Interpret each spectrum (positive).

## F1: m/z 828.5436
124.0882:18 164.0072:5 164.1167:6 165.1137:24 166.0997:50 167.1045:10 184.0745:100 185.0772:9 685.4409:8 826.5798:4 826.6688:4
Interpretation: Tentative composition C48H79NO8P+. This scan alone may not settle the call. Eluted at 13.1 min.

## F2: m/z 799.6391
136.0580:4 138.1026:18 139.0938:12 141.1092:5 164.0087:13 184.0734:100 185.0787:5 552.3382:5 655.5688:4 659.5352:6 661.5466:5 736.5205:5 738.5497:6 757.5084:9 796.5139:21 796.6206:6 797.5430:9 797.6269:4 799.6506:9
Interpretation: Probably PC O-38:3, C46H88NO7P, as [M+H]+. What was isolated is the M+1 isotope of that ion. Eluted at 13.1 min.

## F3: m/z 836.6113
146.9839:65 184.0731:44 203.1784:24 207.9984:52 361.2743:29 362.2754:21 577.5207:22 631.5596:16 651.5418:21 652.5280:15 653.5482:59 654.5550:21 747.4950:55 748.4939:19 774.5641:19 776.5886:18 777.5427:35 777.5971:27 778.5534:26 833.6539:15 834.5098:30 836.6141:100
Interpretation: Tentatively the lipid PC 40:5 (C48H86NO8P, [M+H]+). Eluted at 13.2 min.
Fragment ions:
  m/z 146.9839 C4H4O4P+
  m/z 203.1784 C15H23+
  m/z 207.9984 C5H7NO6P+
  m/z 361.2743 C23H37O3+
  m/z 577.5207 C37H69O4+
  m/z 776.5886 C46H83NO6P+ (C2H4O2 lost)
  m/z 777.5427 C45H78O8P+ (C3H9N lost)
  m/z 836.6141 precursor

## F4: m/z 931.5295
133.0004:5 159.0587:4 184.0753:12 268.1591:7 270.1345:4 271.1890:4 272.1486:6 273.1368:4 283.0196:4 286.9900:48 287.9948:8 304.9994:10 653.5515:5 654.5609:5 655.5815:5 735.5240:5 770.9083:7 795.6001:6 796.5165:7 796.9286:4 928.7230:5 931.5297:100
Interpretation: Tentatively the lipid PI 40:7 (C49H81O13P, [M+Na]+). Eluted at 13.2 min.

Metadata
Species: Homo sapiens
Acquired on: maXis
Run details: blank or medium control
Material: sputum
Method: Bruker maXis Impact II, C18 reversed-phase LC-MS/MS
Clinical group: cystic fibrosis
Extract: ethyl acetate and methanol
Dataset: Longitudinal CF Sputum Samples
Repository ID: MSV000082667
